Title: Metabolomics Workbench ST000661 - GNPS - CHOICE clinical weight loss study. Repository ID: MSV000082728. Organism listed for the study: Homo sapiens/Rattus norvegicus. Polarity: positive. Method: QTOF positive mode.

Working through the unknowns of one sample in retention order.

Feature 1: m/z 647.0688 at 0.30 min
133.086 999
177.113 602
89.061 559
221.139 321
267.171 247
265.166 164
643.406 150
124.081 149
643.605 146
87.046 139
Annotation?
Formula: undetermined. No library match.

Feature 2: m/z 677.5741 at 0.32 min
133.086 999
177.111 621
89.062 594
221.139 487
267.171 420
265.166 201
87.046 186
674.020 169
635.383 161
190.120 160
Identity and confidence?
Low-mass fragments fit 133.086 C6H13O3+. Possible markers: 133.086 (polyethylene glycol unit). Formula: undetermined. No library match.

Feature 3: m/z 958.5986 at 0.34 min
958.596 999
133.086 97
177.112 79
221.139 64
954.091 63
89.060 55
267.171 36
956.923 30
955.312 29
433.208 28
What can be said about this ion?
Low-mass fragments fit 89.060 C4H9O2+. Possible markers: 89.060 (polyethylene glycol unit). Formula: undetermined. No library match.

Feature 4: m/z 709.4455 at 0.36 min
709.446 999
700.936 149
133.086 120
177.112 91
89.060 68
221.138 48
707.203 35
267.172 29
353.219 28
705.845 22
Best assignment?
Low-mass fragments fit 89.060 C4H9O2+. Possible markers: 89.060 (polyethylene glycol unit). Formula: undetermined. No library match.

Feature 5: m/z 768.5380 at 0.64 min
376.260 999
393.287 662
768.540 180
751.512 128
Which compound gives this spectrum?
Ion formula probably C42H70N7O6+. This ion alone may not settle the call.
Assigned peaks: 376.260 C21H34N3O3+; 393.287 C21H37N4O3+; 751.512 C42H67N6O6+ (loss of NH3); 768.540 C42H70N7O6+ precursor

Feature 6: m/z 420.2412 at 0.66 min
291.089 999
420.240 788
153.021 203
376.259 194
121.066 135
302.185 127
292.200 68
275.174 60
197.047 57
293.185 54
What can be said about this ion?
Likely entsufon, CC(C)(C)CC(C)(C)c1ccc(OCCOCCOCCS(=O)(=O)O)cc1 (C20H34O6S, [M+NH4]+).
Assigned peaks: 121.066 C8H9O+; 153.021 C4H9O4S+; 291.089 C12H19O6S+; 420.240 C20H38NO6S+ precursor
Ranked candidates for C20H34O6S [M+NH4]+: entsufon, CC(C)(C)CC(C)(C)c1ccc(OCCOCCOCCS(=O)(=O)O)cc1, p=0.78; something else, p=0.22

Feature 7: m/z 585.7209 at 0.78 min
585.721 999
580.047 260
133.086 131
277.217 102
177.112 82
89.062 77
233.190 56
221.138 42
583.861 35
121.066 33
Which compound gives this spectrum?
Low-mass fragments fit 121.066 C8H9O+. Formula: undetermined. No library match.

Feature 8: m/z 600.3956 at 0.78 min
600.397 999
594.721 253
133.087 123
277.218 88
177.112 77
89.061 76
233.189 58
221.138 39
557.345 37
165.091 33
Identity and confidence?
Low-mass fragments fit 133.087 C6H13O3+. Possible markers: 133.087 (polyethylene glycol unit). Formula: undetermined. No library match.

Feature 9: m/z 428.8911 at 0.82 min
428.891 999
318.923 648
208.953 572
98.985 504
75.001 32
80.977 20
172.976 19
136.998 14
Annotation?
Ion C9H16Cl6O4P+, likely [M+H]+ of C9H15Cl6O4P; structure open.

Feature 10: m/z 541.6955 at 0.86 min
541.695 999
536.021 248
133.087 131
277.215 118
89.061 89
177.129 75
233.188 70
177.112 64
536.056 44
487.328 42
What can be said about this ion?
Low-mass fragments fit 133.087 C6H13O3+, 89.061 C4H9O2+. Possible markers: 133.087 (polyethylene glycol unit), 89.061 (polyethylene glycol unit). Formula: undetermined. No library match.

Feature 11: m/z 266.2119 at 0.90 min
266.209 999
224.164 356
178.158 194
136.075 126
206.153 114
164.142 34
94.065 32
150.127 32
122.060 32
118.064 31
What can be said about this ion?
Mass differences fit C3H6 to 224.164. Candidate ion formulas, none certain: C16H28NO2+ 0.68. The first would be C16H27NO2 as [M+H]+. Assuming C16H28NO2+: fragments: 224.164 C13H22NO2+, 178.158 C12H20N+, 150.127 C10H16N+, 136.075 C8H10NO+, 122.060 C7H8NO+, 118.064 C8H8N+, 94.065 C6H8N+. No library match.

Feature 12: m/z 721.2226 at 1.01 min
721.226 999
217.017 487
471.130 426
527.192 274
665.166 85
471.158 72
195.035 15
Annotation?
Candidate ion formulas, none certain: C27H47O18P2+ 0.21; C32H43NaO15P+ 0.10. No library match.

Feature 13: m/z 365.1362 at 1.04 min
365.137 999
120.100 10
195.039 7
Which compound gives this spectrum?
The ion is C20H22NaO5+. This ion alone may not settle the call.

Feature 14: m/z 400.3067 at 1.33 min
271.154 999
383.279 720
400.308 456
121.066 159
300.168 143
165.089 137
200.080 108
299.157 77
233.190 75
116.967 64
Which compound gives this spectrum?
Ion C22H42NO5+, likely [M+NH4]+ of C22H38O5; structure open. This scan alone may not settle the call.
Assigned peaks: 121.066 C8H9O+; 271.154 C14H23O5+; 383.279 C22H39O5+ (loss of NH3); 400.308 C22H42NO5+ precursor
Ranked candidates for C22H38O5 [M+NH4]+: Triton X-45(n=4), CC(C)(C)CC(C)(C)c1ccc(OCCOCCOCCOCCO)cc1, p=0.39; CCCCCC(C)(C)c1ccc(OCCOCCOCCOCCO)cc1, p=0.03; 2-[2-[2-(2-octoxyethoxy)ethoxy]ethoxy]ethoxybenzene, CCCCCCCCOCCOCCOCCOCCOc1ccccc1, p=0.03; something else, p=0.55

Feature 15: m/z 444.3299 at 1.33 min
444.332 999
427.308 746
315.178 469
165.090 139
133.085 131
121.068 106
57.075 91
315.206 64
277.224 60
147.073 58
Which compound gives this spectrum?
Likely CC(C)(C)CC(C)(C)c1ccc(OCCOCCOCCOCCOCCO)cc1 (C24H42O6, [M+NH4]+). Class: Benzene and substituted derivatives.
Assigned peaks: 165.090 C10H13O2+; 427.308 C24H43O6+ (loss of NH3); 444.332 C24H46NO6+ precursor
Ranked candidates for C24H42O6 [M+NH4]+: CC(C)(C)CC(C)(C)c1ccc(OCCOCCOCCOCCOCCO)cc1, p=0.72; CCCCCC(C)(C)c1ccc(OCCOCCOCCOCCOCCO)cc1, p=0.05; something else, p=0.23

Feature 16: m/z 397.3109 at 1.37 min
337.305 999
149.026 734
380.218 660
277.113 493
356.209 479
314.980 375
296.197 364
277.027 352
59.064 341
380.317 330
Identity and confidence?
Formula: undetermined. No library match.

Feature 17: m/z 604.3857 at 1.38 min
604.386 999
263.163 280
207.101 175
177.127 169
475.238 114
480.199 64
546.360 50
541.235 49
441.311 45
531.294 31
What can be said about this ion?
Ion formula probably C34H54NO8+. The call may need more than this one scan.

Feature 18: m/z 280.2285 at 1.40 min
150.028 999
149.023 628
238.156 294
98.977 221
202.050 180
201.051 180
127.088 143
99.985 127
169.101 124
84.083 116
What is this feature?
Formula: undetermined. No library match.

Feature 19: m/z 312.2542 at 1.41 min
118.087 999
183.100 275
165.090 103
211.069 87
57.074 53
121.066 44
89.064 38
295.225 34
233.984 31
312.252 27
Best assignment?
Candidate ion formulas, none certain: C18H34NO3+ 0.65. Assuming C18H34NO3+: main product ions: 121.066 C8H9O+, 118.087 C5H12NO2+. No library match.

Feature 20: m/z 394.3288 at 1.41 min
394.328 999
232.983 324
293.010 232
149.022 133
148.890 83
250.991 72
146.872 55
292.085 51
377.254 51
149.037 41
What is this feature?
Ion formula probably C22H45NNaO3+. This ion alone may not settle the call.

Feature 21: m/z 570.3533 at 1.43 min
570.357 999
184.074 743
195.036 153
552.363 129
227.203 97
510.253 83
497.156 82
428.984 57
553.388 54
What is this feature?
A weak lead: LPC 22:5, C30H53NO7P, [M]+.
Assigned peaks: 184.074 C5H15NO4P+; 570.357 C30H53NO7P+ precursor

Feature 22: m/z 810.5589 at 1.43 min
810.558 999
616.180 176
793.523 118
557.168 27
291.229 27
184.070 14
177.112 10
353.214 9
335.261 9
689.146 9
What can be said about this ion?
Ion C41H80NO14+, likely [M+NH4]+ of C41H76O14; structure open.

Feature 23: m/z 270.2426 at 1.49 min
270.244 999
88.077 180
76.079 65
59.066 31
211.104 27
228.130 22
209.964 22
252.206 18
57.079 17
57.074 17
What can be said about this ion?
The ion is C16H32NO2+.

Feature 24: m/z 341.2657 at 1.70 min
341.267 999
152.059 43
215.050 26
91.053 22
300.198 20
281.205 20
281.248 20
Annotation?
The ion is C18H38NaO4+. This ion alone may not settle the call.

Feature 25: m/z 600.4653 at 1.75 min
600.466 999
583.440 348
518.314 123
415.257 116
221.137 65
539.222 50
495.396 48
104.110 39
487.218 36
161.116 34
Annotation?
Mass differences fit NH3 to 583.440. Formula: undetermined. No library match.

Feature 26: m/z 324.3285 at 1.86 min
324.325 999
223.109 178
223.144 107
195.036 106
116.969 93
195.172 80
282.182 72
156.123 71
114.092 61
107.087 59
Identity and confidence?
Ion formula probably C21H42NO+. May be an in-source fragment.

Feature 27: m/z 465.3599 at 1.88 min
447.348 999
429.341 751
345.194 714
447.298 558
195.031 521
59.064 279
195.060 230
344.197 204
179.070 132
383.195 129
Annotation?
Mass differences fit H2O to 447.348. Formula: undetermined. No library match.

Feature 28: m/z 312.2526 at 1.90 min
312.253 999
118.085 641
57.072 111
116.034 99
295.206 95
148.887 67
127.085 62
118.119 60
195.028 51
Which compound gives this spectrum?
Candidate ion formulas, none certain: C18H34NO3+ 0.53. The first would be C18H33NO3 as [M+H]+. Assuming C18H34NO3+: main product ions: 118.085 C5H12NO2+, 116.034 C4H6NO3+. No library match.

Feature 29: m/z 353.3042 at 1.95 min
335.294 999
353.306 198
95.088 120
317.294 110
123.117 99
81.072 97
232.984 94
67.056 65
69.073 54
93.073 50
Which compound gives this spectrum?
Ion formula probably C22H41O3+. This ion alone may not settle the call.
Assigned peaks: 123.117 C9H15+; 335.294 C22H39O2+ (loss of H2O); 353.306 C22H41O3+ precursor

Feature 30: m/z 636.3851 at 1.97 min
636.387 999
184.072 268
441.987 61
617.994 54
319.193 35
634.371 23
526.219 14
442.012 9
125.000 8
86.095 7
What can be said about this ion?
Ion C31H59NO10P+, likely [M+H]+ of C31H58NO10P; structure open.
Assigned peaks: 184.072 C9H12O4+•; 319.193 C22H25NO+•; 636.387 C31H59NO10P+ precursor

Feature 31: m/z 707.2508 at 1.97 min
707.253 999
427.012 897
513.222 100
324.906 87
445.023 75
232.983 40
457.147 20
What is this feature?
Candidate ion formulas, none certain: C25H49NaO19P+ 0.10. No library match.

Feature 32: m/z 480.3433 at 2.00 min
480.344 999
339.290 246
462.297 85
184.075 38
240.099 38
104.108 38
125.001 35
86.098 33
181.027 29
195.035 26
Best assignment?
Ion C24H51NO6P+, likely [M+H]+ of C24H50NO6P; structure open. Class: Glycerophospholipids.
Assigned peaks: 104.108 C5H14NO+; 181.027 C5H10O5P+; 240.099 C8H19NO5P+; 339.290 C21H39O3+; 480.344 C24H51NO6P+ precursor

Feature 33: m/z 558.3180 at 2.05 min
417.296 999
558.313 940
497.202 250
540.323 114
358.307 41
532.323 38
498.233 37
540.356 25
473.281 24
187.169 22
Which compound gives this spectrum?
Candidate ion formulas, none certain: C26H50NNaO8P+ 0.26. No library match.

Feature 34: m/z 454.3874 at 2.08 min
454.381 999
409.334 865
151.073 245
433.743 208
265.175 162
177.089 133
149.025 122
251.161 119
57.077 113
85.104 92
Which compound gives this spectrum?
Candidate ion formulas, none certain: C27H52NO4+ 0.09. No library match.
